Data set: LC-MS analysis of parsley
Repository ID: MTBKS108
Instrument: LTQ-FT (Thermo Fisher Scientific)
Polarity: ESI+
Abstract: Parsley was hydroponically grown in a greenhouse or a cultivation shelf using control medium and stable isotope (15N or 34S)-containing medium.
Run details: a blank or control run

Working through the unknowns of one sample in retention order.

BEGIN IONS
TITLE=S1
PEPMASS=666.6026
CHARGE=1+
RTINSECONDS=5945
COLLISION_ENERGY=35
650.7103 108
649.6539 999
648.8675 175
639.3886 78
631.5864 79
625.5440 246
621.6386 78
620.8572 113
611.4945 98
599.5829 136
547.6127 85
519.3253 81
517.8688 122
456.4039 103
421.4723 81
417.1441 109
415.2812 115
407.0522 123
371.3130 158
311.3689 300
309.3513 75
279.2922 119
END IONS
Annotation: Ion formula probably C41H80NO5+. Much of the strong signal is not assigned to this ion.

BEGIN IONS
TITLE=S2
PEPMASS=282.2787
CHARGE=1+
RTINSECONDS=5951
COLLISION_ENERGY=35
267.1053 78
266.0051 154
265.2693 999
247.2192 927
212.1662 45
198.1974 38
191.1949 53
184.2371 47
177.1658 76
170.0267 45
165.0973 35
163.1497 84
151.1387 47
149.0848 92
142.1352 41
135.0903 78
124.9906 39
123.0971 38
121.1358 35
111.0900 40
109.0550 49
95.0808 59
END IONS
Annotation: Ion formula probably C18H36NO+. Much of the strong signal is not assigned to this ion.

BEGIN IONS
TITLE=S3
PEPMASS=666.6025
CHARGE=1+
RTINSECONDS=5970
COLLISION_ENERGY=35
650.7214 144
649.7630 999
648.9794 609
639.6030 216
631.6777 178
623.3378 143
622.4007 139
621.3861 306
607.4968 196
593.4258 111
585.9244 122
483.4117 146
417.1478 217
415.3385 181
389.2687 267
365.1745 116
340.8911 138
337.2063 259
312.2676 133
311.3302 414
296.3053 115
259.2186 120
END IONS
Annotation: Ion formula probably C41H80NO5+. This scan alone may not settle the call. Much of the strong signal is not assigned to this ion.

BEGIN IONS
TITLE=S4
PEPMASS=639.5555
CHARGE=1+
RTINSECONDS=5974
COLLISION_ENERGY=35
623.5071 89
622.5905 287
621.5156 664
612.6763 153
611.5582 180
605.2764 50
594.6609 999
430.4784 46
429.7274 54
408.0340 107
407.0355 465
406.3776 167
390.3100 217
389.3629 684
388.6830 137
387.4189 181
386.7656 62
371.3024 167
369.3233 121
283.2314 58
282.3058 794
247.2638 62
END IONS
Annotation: Ion formula probably C39H75O6+. This scan alone may not settle the call. Much of the strong signal is not assigned to this ion.

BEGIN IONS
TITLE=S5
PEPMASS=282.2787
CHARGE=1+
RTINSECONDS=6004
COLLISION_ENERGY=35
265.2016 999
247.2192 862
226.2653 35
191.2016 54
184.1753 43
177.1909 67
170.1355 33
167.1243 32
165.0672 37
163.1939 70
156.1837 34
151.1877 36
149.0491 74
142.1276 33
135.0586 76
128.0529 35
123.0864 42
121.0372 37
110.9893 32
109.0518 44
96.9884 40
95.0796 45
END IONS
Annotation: Ion formula probably C18H36NO+. This scan alone may not settle the call. Much of the strong signal is not assigned to this ion.

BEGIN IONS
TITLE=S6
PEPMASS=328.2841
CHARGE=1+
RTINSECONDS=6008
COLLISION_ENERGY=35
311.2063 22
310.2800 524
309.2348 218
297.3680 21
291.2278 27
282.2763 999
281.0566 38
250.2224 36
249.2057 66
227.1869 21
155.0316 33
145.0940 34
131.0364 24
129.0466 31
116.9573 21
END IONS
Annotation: Composition C19H38NO3+; not identified further.

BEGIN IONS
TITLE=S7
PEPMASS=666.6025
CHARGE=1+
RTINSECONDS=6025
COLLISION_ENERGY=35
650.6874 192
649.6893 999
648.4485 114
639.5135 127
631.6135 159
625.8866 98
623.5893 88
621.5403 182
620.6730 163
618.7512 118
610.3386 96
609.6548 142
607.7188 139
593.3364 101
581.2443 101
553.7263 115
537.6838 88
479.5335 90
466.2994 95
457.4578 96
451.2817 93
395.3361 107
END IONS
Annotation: Ion formula probably C41H80NO5+. This scan alone may not settle the call. Much of the strong signal is not assigned to this ion.

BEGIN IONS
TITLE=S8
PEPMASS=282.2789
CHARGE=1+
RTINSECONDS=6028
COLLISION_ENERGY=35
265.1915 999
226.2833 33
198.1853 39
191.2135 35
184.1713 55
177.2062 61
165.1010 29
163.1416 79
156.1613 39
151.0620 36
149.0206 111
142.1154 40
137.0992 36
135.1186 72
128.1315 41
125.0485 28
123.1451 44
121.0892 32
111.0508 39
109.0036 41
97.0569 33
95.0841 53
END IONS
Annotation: Ion formula probably C18H36NO+. This scan alone may not settle the call. Much of the strong signal is not assigned to this ion.

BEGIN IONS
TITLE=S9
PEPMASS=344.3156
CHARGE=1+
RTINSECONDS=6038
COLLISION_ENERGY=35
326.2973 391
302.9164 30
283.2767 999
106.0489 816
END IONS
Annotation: Ion formula probably C20H42NO3+. Much of the strong signal is not assigned to this ion.

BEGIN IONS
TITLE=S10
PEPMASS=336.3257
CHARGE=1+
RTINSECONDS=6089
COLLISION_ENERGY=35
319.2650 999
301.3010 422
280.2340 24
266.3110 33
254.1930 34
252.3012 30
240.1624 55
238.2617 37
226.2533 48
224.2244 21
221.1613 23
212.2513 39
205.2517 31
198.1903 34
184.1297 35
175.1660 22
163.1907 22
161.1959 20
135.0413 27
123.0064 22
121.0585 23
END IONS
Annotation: Ion formula probably C22H42NO+. This scan alone may not settle the call. Much of the strong signal is not assigned to this ion.

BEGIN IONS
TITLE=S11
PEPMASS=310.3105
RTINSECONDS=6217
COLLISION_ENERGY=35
293.2853 999 C20H37O+ loss of NH3
292.2419 70
275.2904 715
254.2584 35
240.1394 61
226.2507 66
219.2144 38
212.2130 60
198.2080 40
191.2148 50
184.2294 32
179.1445 31
177.0598 57
170.1163 43
149.0893 83
142.0890 32
135.0905 43
128.0832 34
123.1376 27
111.0198 34
109.0693 31
95.0877 44
END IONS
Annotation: Ion formula probably C20H40NO+. (p = 0.81)

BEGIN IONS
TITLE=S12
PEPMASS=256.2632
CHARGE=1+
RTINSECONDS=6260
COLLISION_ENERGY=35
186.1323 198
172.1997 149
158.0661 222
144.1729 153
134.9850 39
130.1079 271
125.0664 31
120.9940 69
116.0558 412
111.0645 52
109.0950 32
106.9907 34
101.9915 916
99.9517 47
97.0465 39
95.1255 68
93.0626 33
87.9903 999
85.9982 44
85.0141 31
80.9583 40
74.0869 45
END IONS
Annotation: Ion formula probably C16H34NO+. Much of the strong signal is not assigned to this ion.

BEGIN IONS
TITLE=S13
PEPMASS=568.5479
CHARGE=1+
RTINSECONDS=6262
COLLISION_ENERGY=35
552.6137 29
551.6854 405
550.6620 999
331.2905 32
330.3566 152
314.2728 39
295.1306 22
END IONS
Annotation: Likely inorganic or metal-containing ion. This scan alone may not settle the call. (p = 0.78)

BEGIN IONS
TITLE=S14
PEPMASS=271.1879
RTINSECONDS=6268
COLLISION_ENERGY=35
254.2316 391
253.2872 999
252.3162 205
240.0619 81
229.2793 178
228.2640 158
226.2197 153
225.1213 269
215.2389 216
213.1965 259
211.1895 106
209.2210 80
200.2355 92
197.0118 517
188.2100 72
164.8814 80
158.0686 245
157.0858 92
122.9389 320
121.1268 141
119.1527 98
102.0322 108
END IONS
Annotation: Not annotated.

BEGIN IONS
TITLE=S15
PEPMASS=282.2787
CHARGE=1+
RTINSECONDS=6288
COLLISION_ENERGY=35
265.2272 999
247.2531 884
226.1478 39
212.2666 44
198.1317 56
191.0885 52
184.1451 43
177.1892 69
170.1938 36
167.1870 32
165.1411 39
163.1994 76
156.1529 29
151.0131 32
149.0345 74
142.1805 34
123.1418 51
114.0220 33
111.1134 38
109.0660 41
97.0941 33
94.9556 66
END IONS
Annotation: Ion formula probably C18H36NO+. This scan alone may not settle the call. Much of the strong signal is not assigned to this ion.

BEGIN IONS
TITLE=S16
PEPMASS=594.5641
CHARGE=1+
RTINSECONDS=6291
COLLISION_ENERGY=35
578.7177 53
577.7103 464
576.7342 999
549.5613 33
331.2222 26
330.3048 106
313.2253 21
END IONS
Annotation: Likely inorganic or metal-containing ion. This scan alone may not settle the call. (p = 0.78)

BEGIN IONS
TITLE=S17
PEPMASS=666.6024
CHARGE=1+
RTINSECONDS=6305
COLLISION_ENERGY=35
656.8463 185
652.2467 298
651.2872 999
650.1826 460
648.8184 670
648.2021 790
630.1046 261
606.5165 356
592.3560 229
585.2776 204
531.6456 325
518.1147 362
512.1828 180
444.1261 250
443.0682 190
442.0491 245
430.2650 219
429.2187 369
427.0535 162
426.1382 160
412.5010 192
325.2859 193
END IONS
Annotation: Ion formula probably C41H80NO5+. This scan alone may not settle the call. Much of the strong signal is not assigned to this ion.

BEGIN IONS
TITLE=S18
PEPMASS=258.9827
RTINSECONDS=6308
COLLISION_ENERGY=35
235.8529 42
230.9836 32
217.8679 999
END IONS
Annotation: Likely inorganic or metal-containing ion. (p = 0.65)

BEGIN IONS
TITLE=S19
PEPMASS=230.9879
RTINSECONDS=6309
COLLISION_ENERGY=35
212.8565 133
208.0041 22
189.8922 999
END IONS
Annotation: Likely inorganic or metal-containing ion. (p = 0.65)

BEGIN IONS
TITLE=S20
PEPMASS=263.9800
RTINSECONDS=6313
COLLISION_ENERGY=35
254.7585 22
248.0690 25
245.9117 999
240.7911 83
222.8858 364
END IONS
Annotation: Likely inorganic or metal-containing ion. (p = 0.65)

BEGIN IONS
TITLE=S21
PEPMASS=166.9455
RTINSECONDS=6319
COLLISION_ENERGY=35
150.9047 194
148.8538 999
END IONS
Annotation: Likely inorganic or metal-containing ion. This scan alone may not settle the call. (p = 0.78)

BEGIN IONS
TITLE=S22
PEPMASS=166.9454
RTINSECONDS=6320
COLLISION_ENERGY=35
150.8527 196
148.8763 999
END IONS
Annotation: Likely inorganic or metal-containing ion. (p = 0.80)

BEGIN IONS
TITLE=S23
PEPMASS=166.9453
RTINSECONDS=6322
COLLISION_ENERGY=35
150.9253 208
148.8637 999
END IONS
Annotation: Likely inorganic or metal-containing ion. (p = 0.80)

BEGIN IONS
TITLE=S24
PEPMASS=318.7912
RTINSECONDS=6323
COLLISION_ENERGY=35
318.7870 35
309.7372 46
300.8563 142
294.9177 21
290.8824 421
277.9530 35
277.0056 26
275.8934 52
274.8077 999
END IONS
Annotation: Likely inorganic or metal-containing ion. (p = 0.65)
